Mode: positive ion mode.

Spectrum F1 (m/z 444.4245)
409.3819 <100%> = C30H49+ (H2O + NH3 lost); 427.3915 <45%> = C30H51O+ (NH3 lost); 410.3853 <36%>; 429.4064 <17%>; 428.3944 <14%>; 231.2110 <13%> = C17H27+; 229.1951 <12%> = C17H25+; 109.1004 <11%> = C8H13+; 177.1637 <11%> = C13H21+; 137.1320 <9%> = C10H17+; 149.1327 <8%> = C11H17+; 95.0854 <7%> = C7H11+; 123.1169 <7%> = C9H15+; 191.1796 <7%> = C14H23+; 205.1950 <6%> = C15H25+; 135.1173 <6%> = C10H15+; 163.1477 <6%> = C12H19+; 121.1012 <6%> = C9H13+
ID: C30H54NO+; most likely C30H50O as [M+NH4]+. No structure assigned. Class: Prenol lipids. Confidence 0.86. RT = 16.5 min

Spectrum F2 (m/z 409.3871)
409.3812 <100%> = precursor; 191.1796 <45%> = C14H23+; 205.1951 <28%> = C15H25+; 149.1327 <27%> = C11H17+; 109.1010 <22%> = C8H13+; 203.1793 <18%> = C15H23+; 217.1956 <15%> = C16H25+; 163.1479 <14%> = C12H19+; 219.2107 <14%> = C16H27+; 135.1169 <11%> = C10H15+; 137.1327 <11%> = C10H17+; 95.0861 <10%> = C7H11+; 271.2428 <9%> = C20H31+; 123.1162 <9%> = C9H15+; 121.1006 <9%> = C9H13+; 192.1843 <8%>; 231.2120 <8%> = C17H27+; 189.1644 <7%> = C14H21+
ID: Tentative composition C30H49+. A better scan would help confirm this. Confidence 0.59. RT = 16.5 min

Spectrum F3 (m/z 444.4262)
409.3824 <100%> = C30H49+ (H2O + NH3 lost); 177.1639 <80%> = C13H21+; 149.1327 <79%> = C11H17+; 163.1484 <63%> = C12H19+; 137.1325 <59%> = C10H17+; 135.1167 <58%> = C10H15+; 109.1008 <57%> = C8H13+; 191.1794 <55%> = C14H23+; 121.1012 <55%> = C9H13+; 123.1163 <54%> = C9H15+; 95.0853 <48%> = C7H11+; 81.0692 <39%> = C6H9+; 175.1482 <38%> = C13H19+; 203.1790 <38%> = C15H23+; 217.1956 <34%> = C16H25+; 410.3844 <34%>; 189.1633 <30%> = C14H21+; 231.2105 <26%> = C17H27+
ID: C30H54NO+; most likely C30H50O as [M+NH4]+. No structure assigned. Class: Prenol lipids. Confidence 0.87. RT = 16.3 min

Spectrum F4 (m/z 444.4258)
409.3827 <100%> = C30H49+ (H2O + NH3 lost); 149.1333 <75%> = C11H17+; 121.1011 <57%> = C9H13+; 177.1642 <55%> = C13H21+; 135.1172 <51%> = C10H15+; 109.1010 <48%> = C8H13+; 137.1327 <48%> = C10H17+; 123.1169 <45%> = C9H15+; 163.1488 <44%> = C12H19+; 191.1802 <44%> = C14H23+; 410.3860 <35%>; 95.0853 <34%> = C7H11+; 203.1801 <31%> = C15H23+; 133.1013 <26%> = C10H13+; 81.0692 <25%> = C6H9+; 217.1954 <24%> = C16H25+; 231.2110 <22%> = C17H27+; 444.4197 <21%> = precursor
ID: C30H54NO+; most likely C30H50O as [M+NH4]+. No structure assigned. Class: Prenol lipids. Confidence 0.87. RT = 16.3 min

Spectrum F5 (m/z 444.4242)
409.3796 <100%> = C30H49+ (H2O + NH3 lost); 191.1801 <42%> = C14H23+; 410.3854 <36%>; 137.1321 <35%> = C10H17+; 427.3902 <34%> = C30H51O+ (NH3 lost); 149.1322 <32%> = C11H17+; 123.1155 <29%> = C9H15+; 95.0850 <26%> = C7H11+; 109.1003 <25%> = C8H13+; 135.1170 <24%> = C10H15+; 177.1635 <23%> = C13H21+; 163.1492 <21%> = C12H19+; 203.1785 <17%> = C15H23+; 121.1008 <16%> = C9H13+; 81.0690 <15%> = C6H9+; 429.4059 <15%>; 217.1958 <15%> = C16H25+; 428.3960 <15%>
ID: C30H54NO+; most likely C30H50O as [M+NH4]+. No structure assigned. Class: Prenol lipids. Confidence 0.87. RT = 16.4 min

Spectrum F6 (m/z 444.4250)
409.3816 <100%> = C30H49+ (H2O + NH3 lost); 149.1329 <70%> = C11H17+; 191.1796 <60%> = C14H23+; 109.1007 <51%> = C8H13+; 137.1328 <51%> = C10H17+; 121.1013 <49%> = C9H13+; 177.1639 <47%> = C13H21+; 163.1483 <46%> = C12H19+; 135.1165 <44%> = C10H15+; 123.1164 <42%> = C9H15+; 95.0846 <36%> = C7H11+; 410.3838 <32%>; 203.1795 <27%> = C15H23+; 81.0695 <25%> = C6H9+; 217.1958 <24%> = C16H25+; 133.1005 <21%> = C10H13+; 427.3916 <20%> = C30H51O+ (NH3 lost); 175.1478 <19%> = C13H19+
ID: C30H54NO+; most likely C30H50O as [M+NH4]+. No structure assigned. Class: Prenol lipids. Confidence 0.86. RT = 16.4 min

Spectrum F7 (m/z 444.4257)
409.3815 <100%> = C30H49+ (H2O + NH3 lost); 149.1325 <94%> = C11H17+; 121.1012 <72%> = C9H13+; 177.1639 <65%> = C13H21+; 135.1167 <63%> = C10H15+; 109.1006 <59%> = C8H13+; 137.1326 <59%> = C10H17+; 123.1164 <58%> = C9H15+; 191.1794 <52%> = C14H23+; 163.1477 <48%> = C12H19+; 95.0850 <43%> = C7H11+; 410.3847 <40%>; 203.1794 <39%> = C15H23+; 81.0694 <32%> = C6H9+; 217.1952 <29%> = C16H25+; 133.1006 <27%> = C10H13+; 231.2104 <25%> = C17H27+; 107.0851 <25%> = C8H11+
ID: C30H54NO+; most likely C30H50O as [M+NH4]+. No structure assigned. Class: Prenol lipids. Confidence 0.86. RT = 16.3 min

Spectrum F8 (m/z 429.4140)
429.4083 <100%> = precursor; 205.1952 <27%> = C15H25+; 191.1790 <25%> = C14H23+; 149.1329 <24%> = C11H17+; 219.2108 <21%> = C16H27+; 109.1006 <18%> = C8H13+; 163.1487 <17%> = C12H19+; 123.1166 <15%> = C9H15+; 287.2722 <13%> = C21H35+; 95.0853 <12%> = C7H11+; 137.1327 <12%> = C10H17+; 135.1169 <12%> = C10H15+; 427.3902 <11%>; 217.1945 <10%> = C16H25+; 177.1644 <10%> = C13H21+; 409.3815 <6%>; 203.1803 <6%> = C15H23+; 121.1013 <6%> = C9H13+
ID: Tentative composition C30H53O+. This ion alone may not settle the call. Confidence 0.77. RT = 16.5 min

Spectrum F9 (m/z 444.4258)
409.3824 <100%> = C30H49+ (H2O + NH3 lost); 149.1328 <80%> = C11H17+; 121.1011 <58%> = C9H13+; 135.1170 <54%> = C10H15+; 123.1168 <53%> = C9H15+; 177.1640 <53%> = C13H21+; 137.1326 <49%> = C10H17+; 109.1010 <46%> = C8H13+; 191.1803 <43%> = C14H23+; 163.1486 <42%> = C12H19+; 410.3857 <36%>; 95.0847 <36%> = C7H11+; 203.1791 <31%> = C15H23+; 81.0693 <27%> = C6H9+; 133.1012 <26%> = C10H13+; 217.1952 <24%> = C16H25+; 107.0853 <22%> = C8H11+; 189.1645 <20%> = C14H21+
ID: C30H54NO+; most likely C30H50O as [M+NH4]+. No structure assigned. Class: Prenol lipids. Confidence 0.87. RT = 16.4 min

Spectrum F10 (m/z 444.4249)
409.3818 <100%> = C30H49+ (H2O + NH3 lost); 427.3916 <44%> = C30H51O+ (NH3 lost); 429.4079 <40%>; 410.3859 <36%>; 177.1639 <16%> = C13H21+; 149.1341 <15%>; 109.1010 <15%> = C8H13+; 428.3947 <14%>; 191.1796 <13%> = C14H23+; 123.1162 <12%> = C9H15+; 425.3777 <12%>; 95.0851 <12%> = C7H11+; 137.1324 <11%> = C10H17+; 231.2115 <11%> = C17H27+; 229.1951 <10%> = C17H25+; 219.2104 <10%> = C16H27+; 135.1170 <9%> = C10H15+; 205.1954 <9%> = C15H25+
ID: C30H54NO+; most likely C30H50O as [M+NH4]+. No structure assigned. Class: Prenol lipids. Confidence 0.85. RT = 16.5 min

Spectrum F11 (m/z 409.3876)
191.1797 <100%> = C14H23+; 205.1942 <62%> = C15H25+; 149.1322 <58%> = C11H17+; 203.1793 <50%> = C15H23+; 109.1006 <45%> = C8H13+; 217.1942 <43%> = C16H25+; 163.1489 <34%> = C12H19+; 135.1162 <29%> = C10H15+; 219.2100 <28%> = C16H27+; 137.1318 <26%> = C10H17+; 121.1002 <26%> = C9H13+; 95.0846 <24%> = C7H11+; 123.1168 <23%> = C9H15+; 189.1650 <21%> = C14H21+; 192.1829 <20%>; 177.1635 <20%> = C13H21+; 161.1315 <16%> = C12H17+; 231.2117 <16%> = C17H27+
ID: The ion is C30H49+. A better scan would help confirm this. Confidence 0.91. RT = 16.6 min

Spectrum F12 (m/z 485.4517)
409.3821 <100%> = C30H49+ (C2H8N2O lost); 121.0993 <28%> = C9H13+; 219.2125 <19%> = C16H27+; 149.1334 <19%> = C11H17+; 427.3927 <18%> = C30H51O+ (C2H6N2 lost); 191.1782 <17%> = C14H23+; 137.1363 <16%>; 95.0846 <15%> = C7H11+; 203.1773 <14%> = C15H23+; 425.3705 <14%>; 205.1895 <12%>; 217.1926 <11%> = C16H25+; 410.3872 <11%>; 177.1645 <11%> = C13H21+; 95.1000 <9%>; 287.2684 <9%>; 259.2402 <8%> = C19H31+; 189.1596 <8%>
ID: Tentative composition C32H57N2O+. This ion alone may not settle the call. Confidence 0.73. RT = 16.2 min

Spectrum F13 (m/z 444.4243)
409.3817 <100%> = C30H49+ (H2O + NH3 lost); 427.3922 <38%> = C30H51O+ (NH3 lost); 410.3853 <32%>; 149.1324 <17%> = C11H17+; 191.1790 <16%> = C14H23+; 231.2107 <15%> = C17H27+; 109.1001 <15%> = C8H13+; 425.3746 <14%>; 137.1316 <13%> = C10H17+; 177.1639 <13%> = C13H21+; 428.3932 <13%>; 203.1804 <12%> = C15H23+; 95.0854 <12%> = C7H11+; 163.1483 <12%> = C12H19+; 123.1176 <11%> = C9H15+; 217.1954 <11%> = C16H25+; 229.1954 <11%> = C17H25+; 121.1005 <10%> = C9H13+
ID: C30H54NO+; most likely C30H50O as [M+NH4]+. No structure assigned. Class: Prenol lipids. Confidence 0.87. RT = 16.5 min

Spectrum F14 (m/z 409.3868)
409.3813 <100%> = precursor; 191.1792 <51%> = C14H23+; 205.1957 <29%> = C15H25+; 149.1325 <26%> = C11H17+; 203.1787 <25%> = C15H23+; 109.1006 <22%> = C8H13+; 217.1949 <20%> = C16H25+; 95.0852 <14%> = C7H11+; 135.1160 <14%> = C10H15+; 163.1481 <13%> = C12H19+; 137.1322 <12%> = C10H17+; 123.1167 <12%> = C9H15+; 121.1017 <11%> = C9H13+; 219.2110 <9%> = C16H27+; 189.1631 <9%> = C14H21+; 107.0852 <8%> = C8H11+; 177.1620 <8%> = C13H21+; 231.2108 <7%> = C17H27+
ID: The ion is C30H49+. A better scan would help confirm this. Confidence 0.92. RT = 16.6 min

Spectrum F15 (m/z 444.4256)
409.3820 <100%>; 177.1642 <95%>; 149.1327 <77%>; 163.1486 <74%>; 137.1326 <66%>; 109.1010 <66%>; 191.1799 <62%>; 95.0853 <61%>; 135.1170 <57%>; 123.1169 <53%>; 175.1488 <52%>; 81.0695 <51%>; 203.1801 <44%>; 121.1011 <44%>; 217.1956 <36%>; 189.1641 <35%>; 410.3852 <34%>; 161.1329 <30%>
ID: By mass alone: 163.1486 C12H19+, 149.1327 C11H17+. Formula candidates: C27H58NOS+ (score 0.08, explains 100%). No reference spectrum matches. RT = 16.2 min

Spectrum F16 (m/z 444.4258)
409.3816 <100%> = C30H49+ (H2O + NH3 lost); 149.1326 <88%> = C11H17+; 121.1011 <66%> = C9H13+; 177.1642 <62%> = C13H21+; 137.1324 <62%> = C10H17+; 135.1167 <59%> = C10H15+; 123.1166 <55%> = C9H15+; 109.1007 <53%> = C8H13+; 163.1479 <49%> = C12H19+; 191.1797 <48%> = C14H23+; 95.0850 <42%> = C7H11+; 410.3841 <35%>; 203.1796 <31%> = C15H23+; 81.0695 <29%> = C6H9+; 217.1953 <29%> = C16H25+; 133.1008 <27%> = C10H13+; 107.0850 <24%> = C8H11+; 231.2104 <23%> = C17H27+
ID: C30H54NO+; most likely C30H50O as [M+NH4]+. No structure assigned. Class: Prenol lipids. Confidence 0.86. RT = 16.3 min

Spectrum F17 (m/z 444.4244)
409.3819 <100%> = C30H49+ (H2O + NH3 lost); 427.3917 <45%> = C30H51O+ (NH3 lost); 410.3853 <36%>; 429.4091 <27%>; 428.3947 <16%>; 177.1639 <12%> = C13H21+; 109.1008 <11%> = C8H13+; 229.1953 <11%> = C17H25+; 191.1800 <10%> = C14H23+; 231.2110 <10%> = C17H27+; 123.1166 <10%> = C9H15+; 149.1325 <9%> = C11H17+; 137.1320 <9%> = C10H17+; 95.0850 <8%> = C7H11+; 205.1958 <8%> = C15H25+; 425.3777 <7%>; 135.1171 <7%> = C10H15+; 407.3672 <6%>
ID: C30H54NO+; most likely C30H50O as [M+NH4]+. No structure assigned. Class: Prenol lipids. Confidence 0.85. RT = 16.5 min

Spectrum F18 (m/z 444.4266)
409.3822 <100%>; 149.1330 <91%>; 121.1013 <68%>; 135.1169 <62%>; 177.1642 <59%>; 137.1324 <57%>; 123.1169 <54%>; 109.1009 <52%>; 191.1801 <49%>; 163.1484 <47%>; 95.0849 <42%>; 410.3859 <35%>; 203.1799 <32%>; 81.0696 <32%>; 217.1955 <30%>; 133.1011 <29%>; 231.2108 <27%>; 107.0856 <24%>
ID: By mass alone: 163.1484 C12H19+, 149.1330 C11H17+. No confident formula. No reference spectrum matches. RT = 16.3 min

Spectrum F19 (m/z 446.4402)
409.3819 <100%>; 137.1319 <82%> = C10H17+; 191.1794 <81%> = C14H23+; 149.1333 <72%> = C11H17+; 109.1007 <65%> = C8H13+; 163.1478 <57%> = C12H19+; 177.1638 <51%> = C13H21+; 410.3847 <50%>; 123.1167 <50%> = C9H15+; 95.0844 <48%> = C7H11+; 85.0643 <47%> = C5H9O+; 427.3917 <46%>; 429.4070 <41%> = C30H53O+ (NH3 lost); 81.0695 <37%> = C6H9+; 135.1165 <37%> = C10H15+; 121.1007 <33%> = C9H13+; 219.2097 <27%> = C16H27+; 217.1942 <25%> = C16H25+
ID: C30H56NO+; most likely C30H52O as [M+NH4]+. No structure assigned. A better scan would help confirm this. Confidence 0.72. RT = 16.4 min

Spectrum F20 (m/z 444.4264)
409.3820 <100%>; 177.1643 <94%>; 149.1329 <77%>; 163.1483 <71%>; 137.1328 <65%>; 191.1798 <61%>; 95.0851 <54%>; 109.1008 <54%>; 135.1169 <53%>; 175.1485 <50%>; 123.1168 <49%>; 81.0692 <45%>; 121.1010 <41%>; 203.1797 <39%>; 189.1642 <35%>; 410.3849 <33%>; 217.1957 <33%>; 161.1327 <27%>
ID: By mass alone: 149.1329 C11H17+, 137.1328 C10H17+. No confident formula. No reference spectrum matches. RT = 16.3 min

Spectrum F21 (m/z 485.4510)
409.3828 <100%> = C30H49+ (C2H8N2O lost); 427.3882 <25%> = C30H51O+ (C2H6N2 lost); 177.1619 <23%> = C13H21+; 137.1344 <23%>; 109.1004 <17%> = C8H13+; 95.0849 <15%> = C7H11+; 149.1345 <15%>; 191.1772 <14%> = C14H23+; 410.3900 <13%>; 189.1659 <11%>; 81.0839 <10%>; 205.1960 <10%> = C15H25+; 231.2116 <10%> = C17H27+; 137.1550 <9%>; 163.1475 <9%> = C12H19+; 121.1036 <9%>; 203.1808 <9%> = C15H23+; 313.2935 <8%>
ID: Tentative composition C32H57N2O+. This ion alone may not settle the call. Confidence 0.78. RT = 16.3 min

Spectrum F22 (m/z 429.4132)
429.4074 <100%> = precursor; 427.3914 <54%>; 191.1795 <49%> = C14H23+; 205.1956 <34%> = C15H25+; 149.1325 <33%> = C11H17+; 219.2108 <29%> = C16H27+; 109.1006 <25%> = C8H13+; 409.3817 <24%>; 163.1479 <23%> = C12H19+; 95.0848 <18%> = C7H11+; 135.1168 <18%> = C10H15+; 217.1946 <16%> = C16H25+; 123.1169 <16%> = C9H15+; 287.2736 <14%> = C21H35+; 137.1326 <12%> = C10H17+; 410.3857 <11%>; 177.1636 <11%> = C13H21+; 203.1806 <11%> = C15H23+
ID: C30H53O+; most likely C30H52O as [M+H]+. No structure assigned. Confidence 0.96. RT = 16.6 min.
Chance of each structure for C30H52O [M+H]+: Diplopterol, CC(C)(O)C1CCC2(C)C1CCC1(C)C2CCC2C3(C)CCCC(C)(C)C3CCC21C 0.05 | Epifriedelanol, CC1C(O)CCC2C1(C)CCC1C2(C)CCC2(C)C3CC(C)(C)CCC3(C)CCC12C 0.05 | CC1CCC2(C)CCC3(C)C(CCC4C5(C)C(O)CCC(C)(C)C5CCC43C)C2C1C 0.04 | moretan-29-ol, CC(CO)C1CCC2(C)C1CCC1(C)C2CCC2C3(C)CCCC(C)(C)C3CCC21C 0.04 | Tetrahymanol, CC1(C)CCCC2(C)C1CCC1(C)C2CCC2C3(C)CCC(O)C(C)(C)C3CCC21C 0.03 | none of these 0.79

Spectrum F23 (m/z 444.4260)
409.3824 <100%> = C30H49+ (H2O + NH3 lost); 149.1329 <79%> = C11H17+; 121.1012 <59%> = C9H13+; 177.1646 <56%> = C13H21+; 137.1330 <53%> = C10H17+; 123.1170 <50%> = C9H15+; 109.1012 <49%> = C8H13+; 135.1173 <49%> = C10H15+; 191.1797 <44%> = C14H23+; 163.1487 <44%> = C12H19+; 410.3865 <35%>; 95.0853 <34%> = C7H11+; 203.1801 <29%> = C15H23+; 81.0697 <27%> = C6H9+; 217.1960 <25%> = C16H25+; 231.2111 <24%> = C17H27+; 133.1011 <24%> = C10H13+; 175.1488 <20%> = C13H19+
ID: C30H54NO+; most likely C30H50O as [M+NH4]+. No structure assigned. Class: Prenol lipids. Confidence 0.86. RT = 16.4 min

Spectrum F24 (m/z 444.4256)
409.3807 <100%> = C30H49+ (H2O + NH3 lost); 149.1327 <87%> = C11H17+; 121.1009 <71%> = C9H13+; 177.1641 <66%> = C13H21+; 135.1163 <64%> = C10H15+; 109.1009 <62%> = C8H13+; 137.1327 <58%> = C10H17+; 123.1165 <58%> = C9H15+; 163.1482 <53%> = C12H19+; 191.1794 <51%> = C14H23+; 95.0850 <44%> = C7H11+; 410.3844 <37%>; 203.1794 <35%> = C15H23+; 81.0695 <35%> = C6H9+; 217.1949 <30%> = C16H25+; 133.1009 <27%> = C10H13+; 231.2107 <26%> = C17H27+; 175.1483 <25%> = C13H19+
ID: C30H54NO+; most likely C30H50O as [M+NH4]+. No structure assigned. Class: Prenol lipids. Confidence 0.86. RT = 16.3 min

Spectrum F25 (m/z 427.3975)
427.3913 <100%> = precursor; 191.1798 <65%> = C14H23+; 409.3810 <49%> = C30H49+ (H2O lost); 149.1326 <39%> = C11H17+; 219.2103 <37%> = C16H27+; 163.1482 <34%> = C12H19+; 205.1943 <32%> = C15H25+; 109.1007 <31%> = C8H13+; 135.1167 <27%> = C10H15+; 217.1953 <25%> = C16H25+; 425.3762 <24%>; 123.1164 <22%> = C9H15+; 95.0848 <21%> = C7H11+; 207.1755 <21%> = C14H23O+; 203.1811 <18%> = C15H23+; 137.1331 <17%> = C10H17+; 410.3854 <16%>; 189.1643 <16%> = C14H21+
ID: C30H51O+; most likely C30H50O as [M+H]+. No structure assigned. A better scan would help confirm this. Confidence 0.77. RT = 16.6 min.
Chance of each structure for C30H50O [M+H]+: beta-amyrin, CC1(C)CCC2(C)CCC3(C)C(=CCC4C5(C)CCC(O)C(C)(C)C5CCC43C)C2C1 0.17 | hopenol B, C=C(C)C1CCC2(C)C1CCC1(C)C2CCC2C3(C)CCC(O)C(C)(C)C3CCC21C 0.09 | 3-Epilupeol, C=C(C)C1CCC2(C)CCC3(C)C(CCC4C5(C)CCC(O)C(C)(C)C5CCC43C)C12 0.08 | lanosterol, CC(C)=CCCC(C)C1CCC2(C)C3=C(CCC12C)C1(C)CCC(O)C(C)(C)C1CC3 0.08 | none of these 0.58

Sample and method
Organism or sample type: Euphorbia abdelkuri
Acquired on: Maxis II q-TOF
Preparation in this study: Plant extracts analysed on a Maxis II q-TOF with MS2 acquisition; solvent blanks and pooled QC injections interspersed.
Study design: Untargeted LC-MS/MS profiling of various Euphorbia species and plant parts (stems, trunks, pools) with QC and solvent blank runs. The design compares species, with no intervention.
Project: Various plant parts
